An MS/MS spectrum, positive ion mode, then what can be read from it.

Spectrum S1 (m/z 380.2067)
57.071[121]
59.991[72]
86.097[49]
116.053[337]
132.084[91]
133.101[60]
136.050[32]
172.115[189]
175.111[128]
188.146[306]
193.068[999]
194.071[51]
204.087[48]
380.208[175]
Fragments with one fitting formula: 133.101 C10H13+, 57.071 C4H9+. tR 23.6 min.

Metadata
Source given for the study: environmental samples
Run details: method: carboxylic derivatization
Title: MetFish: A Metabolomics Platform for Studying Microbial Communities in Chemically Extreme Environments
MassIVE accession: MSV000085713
